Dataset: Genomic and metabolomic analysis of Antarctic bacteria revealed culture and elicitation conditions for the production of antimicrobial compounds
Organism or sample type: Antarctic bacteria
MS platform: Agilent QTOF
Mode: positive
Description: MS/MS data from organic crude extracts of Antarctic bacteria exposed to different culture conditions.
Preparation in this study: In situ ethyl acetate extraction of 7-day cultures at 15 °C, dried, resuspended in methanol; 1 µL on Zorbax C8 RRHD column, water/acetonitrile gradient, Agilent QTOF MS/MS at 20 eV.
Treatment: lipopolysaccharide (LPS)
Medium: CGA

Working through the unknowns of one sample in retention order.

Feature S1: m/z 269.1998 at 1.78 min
abundant: 80.049 [C5H6N+]; 107.060 [C6H7N2+]
less abundant: 53.037 [C4H5+]; 65.037 [C5H5+]; 66.045; 81.053; 92.048 [C6H6N+]; 93.057; 108.063; 130.063; 140.048 [C10H6N+]; 166.064; 167.069; 168.072
Annotation?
[M+H]+ of C18H24N2, probably 6PPD, CC(C)CC(C)Nc1ccc(Nc2ccccc2)cc1. Confidence 0.88.
Structure candidates for C18H24N2 [M+H]+, most likely first: 6PPD, CC(C)CC(C)Nc1ccc(Nc2ccccc2)cc1: 88% | 4-N-hexan-2-yl-1-N-phenylbenzene-1,4-diamine, CCCCC(C)Nc1ccc(Nc2ccccc2)cc1: 4% | other: 8%

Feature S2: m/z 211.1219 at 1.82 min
abundant: 51.021; 65.038 [C5H5+]; 77.037 [C6H5+]; 91.054 [C7H7+]; 115.052; 139.053 [C11H7+ (loss of C3H8N2)]; 166.060; 167.069
less abundant: 52.028; 102.047; 104.051 [C7H6N+]; 114.033; 128.062; 140.048 [C10H6N+ (loss of C4H9N)]
Which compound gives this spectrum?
Likely formula C14H14N2 ([M+H]+, ion C14H15N2+). Confidence 0.88.
Structure candidates for C14H14N2 [M+H]+, most likely first: N,N-diphenylaziridin-1-amine, c1ccc(N(c2ccccc2)N2CC2)cc1: 7% | 2-ethenyl-1,1-diphenylhydrazine, C=CNN(c1ccccc1)c1ccccc1: 5% | other: 88%

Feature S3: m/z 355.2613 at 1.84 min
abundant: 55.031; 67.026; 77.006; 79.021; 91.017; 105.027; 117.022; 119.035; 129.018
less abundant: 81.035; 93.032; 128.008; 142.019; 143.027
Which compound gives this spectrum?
Tentative composition C24H35O2+. Another ion of the same compound would help confirm this. Some main peaks are unassigned, so the spectrum may be mixed.

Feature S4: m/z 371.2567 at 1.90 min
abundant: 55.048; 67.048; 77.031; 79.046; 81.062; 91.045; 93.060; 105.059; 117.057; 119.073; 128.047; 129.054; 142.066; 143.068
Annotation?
Ion formula C24H35O3+; adduct and structure open. A better scan would help confirm this. Some main peaks are unassigned, so the spectrum may be mixed.

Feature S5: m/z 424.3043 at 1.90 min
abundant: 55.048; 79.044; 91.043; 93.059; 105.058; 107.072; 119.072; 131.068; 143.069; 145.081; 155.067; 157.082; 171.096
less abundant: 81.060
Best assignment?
Ion formula C24H42NO5+; adduct and structure open. A better scan would help confirm this. Some main peaks are unassigned, so the spectrum may be mixed.

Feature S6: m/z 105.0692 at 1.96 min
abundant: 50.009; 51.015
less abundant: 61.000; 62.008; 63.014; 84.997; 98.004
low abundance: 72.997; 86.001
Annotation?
Ion formula C8H9+; adduct and structure open. Some main peaks are unassigned, so the spectrum may be mixed.

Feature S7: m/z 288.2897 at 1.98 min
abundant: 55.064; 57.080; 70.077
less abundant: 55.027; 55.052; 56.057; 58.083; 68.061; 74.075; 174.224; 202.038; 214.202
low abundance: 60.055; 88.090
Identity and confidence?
Tentative composition C17H38NO2+. A better scan would help confirm this. Some main peaks are unassigned, so the spectrum may be mixed.

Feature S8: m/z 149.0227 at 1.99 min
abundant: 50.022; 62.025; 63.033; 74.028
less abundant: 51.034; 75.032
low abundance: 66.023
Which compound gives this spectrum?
Tentative composition C8H5O3+. Some main peaks are unassigned, so the spectrum may be mixed.

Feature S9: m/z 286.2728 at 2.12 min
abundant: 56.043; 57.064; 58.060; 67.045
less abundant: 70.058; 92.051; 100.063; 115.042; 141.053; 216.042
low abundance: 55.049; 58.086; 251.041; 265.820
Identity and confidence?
Tentative composition C17H36NO2+. Some main peaks are unassigned, so the spectrum may be mixed.

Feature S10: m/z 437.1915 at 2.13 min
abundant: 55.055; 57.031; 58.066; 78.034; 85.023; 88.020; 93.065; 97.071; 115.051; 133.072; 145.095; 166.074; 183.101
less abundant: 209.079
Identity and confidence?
Tentative composition C24H30NaO6+. A better scan would help confirm this. Some main peaks are unassigned, so the spectrum may be mixed.

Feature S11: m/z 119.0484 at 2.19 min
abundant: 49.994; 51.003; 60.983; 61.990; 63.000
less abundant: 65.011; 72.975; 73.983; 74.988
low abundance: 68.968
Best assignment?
Tentative composition C8H7O+. Some main peaks are unassigned, so the spectrum may be mixed.

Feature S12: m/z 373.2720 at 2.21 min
abundant: 55.053 [C4H7+]; 67.053 [C5H7+]; 77.038 [C6H5+]; 79.053 [C6H7+]; 81.069 [C6H9+]; 91.054 [C7H7+]; 93.067; 95.084 [C7H11+]; 105.067
less abundant: 85.062; 117.068 [C9H9+]; 119.084 [C9H11+]; 128.061; 129.068 [C10H9+]
What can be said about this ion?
Likely formula C24H36O3 ([M+H]+, ion C24H37O3+). Confidence 0.75.

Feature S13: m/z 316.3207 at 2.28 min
abundant: 57.070 [C4H9+]; 70.064 [C4H8N+]
less abundant: 53.038 [C4H5+]; 55.041; 55.052
low abundance: 56.050; 58.061; 58.074; 69.057; 69.070; 71.067; 71.085; 88.076; 179.085
Annotation?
[M+H]+ of C19H41NO2; a weak lead is 2-[2-hydroxyethyl(pentadecyl)amino]ethanol, CCCCCCCCCCCCCCCN(CCO)CCO or something close to it. Confidence 0.55.
Structure candidates for C19H41NO2 [M+H]+, most likely first: 2-[2-hydroxyethyl(pentadecyl)amino]ethanol, CCCCCCCCCCCCCCCN(CCO)CCO: 55% | other: 45%

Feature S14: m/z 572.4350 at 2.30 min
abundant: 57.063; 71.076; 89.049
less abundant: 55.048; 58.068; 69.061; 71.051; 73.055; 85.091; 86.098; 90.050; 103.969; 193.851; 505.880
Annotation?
Ion formula C28H62NO10+; adduct and structure open. A better scan would help confirm this. Some main peaks are unassigned, so the spectrum may be mixed.

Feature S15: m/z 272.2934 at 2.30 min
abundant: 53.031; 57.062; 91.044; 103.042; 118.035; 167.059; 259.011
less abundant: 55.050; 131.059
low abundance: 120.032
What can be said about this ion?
Tentative composition C17H38NO+. A better scan would help confirm this. Some main peaks are unassigned, so the spectrum may be mixed.

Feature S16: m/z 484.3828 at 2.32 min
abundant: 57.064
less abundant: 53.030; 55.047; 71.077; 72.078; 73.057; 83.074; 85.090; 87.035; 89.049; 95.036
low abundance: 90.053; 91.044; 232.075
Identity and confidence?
Tentative composition C24H54NO8+. A better scan would help confirm this. Some main peaks are unassigned, so the spectrum may be mixed.

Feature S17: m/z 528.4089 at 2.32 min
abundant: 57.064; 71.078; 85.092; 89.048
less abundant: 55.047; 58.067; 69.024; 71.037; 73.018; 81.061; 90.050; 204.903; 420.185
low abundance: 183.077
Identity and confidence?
Tentative composition C26H58NO9+. A better scan would help confirm this. Some main peaks are unassigned, so the spectrum may be mixed.

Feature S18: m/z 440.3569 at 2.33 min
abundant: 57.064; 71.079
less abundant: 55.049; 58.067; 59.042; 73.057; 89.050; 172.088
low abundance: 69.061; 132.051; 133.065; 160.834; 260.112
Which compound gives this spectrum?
Tentative composition C22H50NO7+. A better scan would help confirm this. Some main peaks are unassigned, so the spectrum may be mixed.

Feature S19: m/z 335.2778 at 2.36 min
abundant: 55.053 [C4H7+]; 57.068 [C4H9+]
less abundant: 53.039 [C4H5+]; 58.072; 71.085 [C5H11+]; 95.998; 198.824; 252.235
low abundance: 89.067; 186.018
Annotation?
Tentative composition C18H39O5+. Confidence 0.72.
Structure candidates for C18H38O5 [M+H]+, most likely first: 2-[2-[2-(2-decoxyethoxy)ethoxy]ethoxy]ethanol, CCCCCCCCCCOCCOCCOCCOCCO: 25% | 2-[2-[2-[2-(8-methylnonoxy)ethoxy]ethoxy]ethoxy]ethanol, CC(C)CCCCCCCOCCOCCOCCOCCO: 4% | 2-[2-[2-[2-(3-methylnonoxy)ethoxy]ethoxy]ethoxy]ethanol, CCCCCCC(C)CCOCCOCCOCCOCCO: 3% | other: 68%

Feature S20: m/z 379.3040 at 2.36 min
abundant: 57.070 [C4H9+]
less abundant: 81.068 [C6H9+]; 113.058 [C6H9O2+]; 141.064; 190.067; 204.069; 210.079
low abundance: 70.074; 71.088; 91.049; 135.986; 207.053; 265.146; 277.128
Identity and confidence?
Tentative composition C20H43O6+. Another ion of the same compound would help confirm this. Confidence 0.73.

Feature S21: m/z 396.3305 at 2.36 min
abundant: 57.071 [C4H9+]
less abundant: 67.053 [C5H7+]; 71.085 [C5H11+]; 86.098; 89.059 [C4H9O2+]; 90.059; 91.053 [C7H7+]; 94.062; 105.069 [C8H9+]; 119.082; 129.071 [C10H9+]; 148.114; 158.098; 215.258
Best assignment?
[M+NH4]+ of C20H42O6; a weak lead is 2-[2-[2-[2-(2-decoxyethoxy)ethoxy]ethoxy]ethoxy]ethanol, CCCCCCCCCCOCCOCCOCCOCCOCCO or something close to it. Confidence 0.56.
Structure candidates for C20H42O6 [M+NH4]+, most likely first: 2-[2-[2-[2-(2-decoxyethoxy)ethoxy]ethoxy]ethoxy]ethanol, CCCCCCCCCCOCCOCCOCCOCCOCCO: 56% | other: 44%

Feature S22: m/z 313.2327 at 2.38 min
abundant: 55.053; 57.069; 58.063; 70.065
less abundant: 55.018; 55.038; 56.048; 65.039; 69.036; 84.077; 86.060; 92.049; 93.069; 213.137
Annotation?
Small ions: 86.060 C4H8NO+, 70.065 C4H8N+, 65.039 C5H5+, 57.069 C4H9+, 56.048 C3H6N+, 55.053 C4H7+, 55.018 C3H3O+. Possible markers: 70.065 (proline immonium).

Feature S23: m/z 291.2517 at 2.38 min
abundant: 53.037 [C4H5+]; 55.054 [C4H7+]; 57.069 [C4H9+]; 67.051; 77.039 [C6H5+]; 118.996; 149.038; 196.088
less abundant: 79.054 [C6H7+]; 91.053 [C7H7+]; 114.999; 139.049; 155.065; 166.060
Best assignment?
Tentative composition C16H35O4+. A better scan would help confirm this. Confidence 0.73.

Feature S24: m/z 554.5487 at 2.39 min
abundant: 57.069 [C4H9+]; 70.064; 88.075
less abundant: 55.054 [C4H7+]; 58.070; 67.054 [C5H7+]; 69.069 [C5H9+]; 71.084 [C5H11+]; 81.070 [C6H9+]; 83.083; 85.100 [C6H13+]; 89.078; 95.083; 102.091
Best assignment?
Tentative composition C35H72NO3+. Confidence 0.88.

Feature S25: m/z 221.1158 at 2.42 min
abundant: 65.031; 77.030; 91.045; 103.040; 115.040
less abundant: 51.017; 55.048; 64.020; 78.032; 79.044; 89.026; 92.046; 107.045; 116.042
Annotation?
Ion formula C13H17O3+; adduct and structure open. A better scan would help confirm this. Some main peaks are unassigned, so the spectrum may be mixed.

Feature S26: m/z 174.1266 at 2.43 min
abundant: 51.022 [C4H3+]; 63.023 [C5H3+]; 65.039 [C5H5+]; 77.038 [C6H5+ (loss of C6H11N)]; 91.055 [C7H7+ (loss of C5H9N)]; 115.052
less abundant: 66.043; 76.030; 78.040; 89.036; 90.044; 102.043; 103.056; 149.040
What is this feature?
Tentatively 2,2,4-Trimethyl-1,2-dihydroquinoline, CC1=CC(C)(C)Nc2ccccc21 (C12H15N, [M+H]+). Confidence 0.55.
Structure candidates for C12H15N [M+H]+, most likely first: 2,2,4-Trimethyl-1,2-dihydroquinoline, CC1=CC(C)(C)Nc2ccccc21: 55% | other: 45%

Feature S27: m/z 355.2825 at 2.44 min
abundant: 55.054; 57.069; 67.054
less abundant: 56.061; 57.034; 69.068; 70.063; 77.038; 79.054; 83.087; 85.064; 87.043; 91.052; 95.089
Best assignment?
Small ions: 87.043 C4H7O2+, 83.087 C6H11+, 79.054 C6H7+, 70.063 C4H8N+, 57.069 C4H9+, 57.034 C3H5O+, 55.054 C4H7+.

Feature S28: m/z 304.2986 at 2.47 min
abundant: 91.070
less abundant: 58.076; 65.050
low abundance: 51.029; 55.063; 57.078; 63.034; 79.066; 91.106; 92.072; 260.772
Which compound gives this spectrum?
Ion formula C21H38N+; adduct and structure open. Some main peaks are unassigned, so the spectrum may be mixed.

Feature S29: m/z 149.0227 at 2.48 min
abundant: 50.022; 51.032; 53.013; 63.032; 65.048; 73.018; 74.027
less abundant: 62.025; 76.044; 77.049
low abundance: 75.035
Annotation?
Tentative composition C8H5O3+. Some main peaks are unassigned, so the spectrum may be mixed.
